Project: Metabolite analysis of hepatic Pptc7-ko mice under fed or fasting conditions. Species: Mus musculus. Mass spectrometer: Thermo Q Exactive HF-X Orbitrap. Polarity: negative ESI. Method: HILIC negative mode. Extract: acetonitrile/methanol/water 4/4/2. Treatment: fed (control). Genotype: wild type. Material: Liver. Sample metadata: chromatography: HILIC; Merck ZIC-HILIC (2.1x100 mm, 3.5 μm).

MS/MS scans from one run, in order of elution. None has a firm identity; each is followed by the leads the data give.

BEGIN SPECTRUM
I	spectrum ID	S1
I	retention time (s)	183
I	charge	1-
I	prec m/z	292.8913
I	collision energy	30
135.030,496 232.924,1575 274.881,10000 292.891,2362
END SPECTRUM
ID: Best ion formula, uncertain: C5H3Cl2O8S-. Confidence 0.69.
Peaks:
  m/z 292.891 precursor
  m/z 274.881 C5HCl2O7S- (loss of H2O)
  m/z 232.924 C4H3Cl2O7- (loss of COS)

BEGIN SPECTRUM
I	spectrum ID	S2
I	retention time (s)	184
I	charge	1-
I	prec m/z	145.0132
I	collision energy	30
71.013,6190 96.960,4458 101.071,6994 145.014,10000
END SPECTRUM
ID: Best ion formula, uncertain: C5H5O5-. A better scan would help confirm this.

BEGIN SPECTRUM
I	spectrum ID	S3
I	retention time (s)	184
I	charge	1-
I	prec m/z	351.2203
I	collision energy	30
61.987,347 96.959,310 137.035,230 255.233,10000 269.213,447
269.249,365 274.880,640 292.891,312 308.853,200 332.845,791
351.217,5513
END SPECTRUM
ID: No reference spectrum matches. Tentative formulas, best first: C17H35O5S- (score 0.20, explains 35%).

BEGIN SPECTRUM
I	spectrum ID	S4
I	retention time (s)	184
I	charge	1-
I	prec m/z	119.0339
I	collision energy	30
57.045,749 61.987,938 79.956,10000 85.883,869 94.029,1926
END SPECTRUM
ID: Best ion formula, uncertain: C4H7O4-. A better scan would help confirm this. Some main peaks are unassigned, so the spectrum may be mixed.

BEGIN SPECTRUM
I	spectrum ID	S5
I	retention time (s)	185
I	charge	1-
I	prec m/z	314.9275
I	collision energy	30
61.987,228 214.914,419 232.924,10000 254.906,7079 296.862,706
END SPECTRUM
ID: Likely inorganic or metal-containing ion. Confidence 0.80.

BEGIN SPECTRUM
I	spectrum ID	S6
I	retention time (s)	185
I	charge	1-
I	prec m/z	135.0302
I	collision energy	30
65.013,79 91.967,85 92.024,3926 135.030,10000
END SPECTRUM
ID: The ion is C5H3N4O-. Likely class: Imidazopyrimidines. A better scan would help confirm this. Confidence 0.96.
Peaks:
  m/z 135.030 precursor
  m/z 92.024 C4H2N3- (loss of HNCO)

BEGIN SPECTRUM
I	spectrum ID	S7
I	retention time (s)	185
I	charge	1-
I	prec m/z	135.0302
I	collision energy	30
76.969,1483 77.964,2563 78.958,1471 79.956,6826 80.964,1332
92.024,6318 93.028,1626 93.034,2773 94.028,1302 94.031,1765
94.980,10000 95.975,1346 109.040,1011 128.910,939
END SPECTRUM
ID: The ion is C5H3N4O-. Some main peaks are unassigned, so the spectrum may be mixed.

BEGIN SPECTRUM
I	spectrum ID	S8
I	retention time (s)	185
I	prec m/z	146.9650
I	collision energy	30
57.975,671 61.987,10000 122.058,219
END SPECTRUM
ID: Likely inorganic or metal-containing ion. Confidence 0.65.

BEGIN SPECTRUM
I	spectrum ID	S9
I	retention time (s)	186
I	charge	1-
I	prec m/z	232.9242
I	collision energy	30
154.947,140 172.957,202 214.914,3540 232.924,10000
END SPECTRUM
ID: Likely inorganic or metal-containing ion. Confidence 0.80.

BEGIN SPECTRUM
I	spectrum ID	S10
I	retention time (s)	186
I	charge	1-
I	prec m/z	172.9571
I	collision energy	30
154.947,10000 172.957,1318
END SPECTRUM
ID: Likely inorganic or metal-containing ion. A better scan would help confirm this. Confidence 0.77.

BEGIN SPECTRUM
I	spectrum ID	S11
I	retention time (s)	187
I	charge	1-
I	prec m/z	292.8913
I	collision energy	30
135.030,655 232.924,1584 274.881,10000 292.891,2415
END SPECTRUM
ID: Best ion formula, uncertain: C5H3Cl2O8S-. Confidence 0.69.
Peaks:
  m/z 292.891 precursor
  m/z 274.881 C5HCl2O7S- (loss of H2O)
  m/z 232.924 C4H3Cl2O7- (loss of COS)

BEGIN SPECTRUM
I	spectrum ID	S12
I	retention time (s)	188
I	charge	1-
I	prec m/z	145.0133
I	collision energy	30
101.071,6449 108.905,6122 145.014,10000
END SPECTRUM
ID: Best ion formula, uncertain: C5H5O5-. A better scan would help confirm this.

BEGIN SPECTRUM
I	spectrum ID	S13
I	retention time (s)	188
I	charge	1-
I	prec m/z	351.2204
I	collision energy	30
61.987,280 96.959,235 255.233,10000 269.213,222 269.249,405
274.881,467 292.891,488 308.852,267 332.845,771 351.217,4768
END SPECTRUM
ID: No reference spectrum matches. Tentative formulas, best first: C17H35O5S- (score 0.10, explains 38%).

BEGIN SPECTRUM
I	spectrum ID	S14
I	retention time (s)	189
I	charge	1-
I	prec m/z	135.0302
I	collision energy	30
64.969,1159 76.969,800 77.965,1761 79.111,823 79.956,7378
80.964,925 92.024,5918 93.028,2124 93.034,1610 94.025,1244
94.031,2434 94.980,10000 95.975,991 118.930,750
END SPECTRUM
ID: The ion is C5H3N4O-. Some main peaks are unassigned, so the spectrum may be mixed.

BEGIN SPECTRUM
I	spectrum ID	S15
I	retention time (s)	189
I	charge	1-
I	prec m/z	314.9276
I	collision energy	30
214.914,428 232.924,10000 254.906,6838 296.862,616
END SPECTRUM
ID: Likely inorganic or metal-containing ion. Confidence 0.80.

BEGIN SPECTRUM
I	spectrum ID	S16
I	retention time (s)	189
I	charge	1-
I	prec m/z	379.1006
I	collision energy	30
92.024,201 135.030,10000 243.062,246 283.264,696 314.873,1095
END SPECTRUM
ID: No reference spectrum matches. Formula: undetermined.
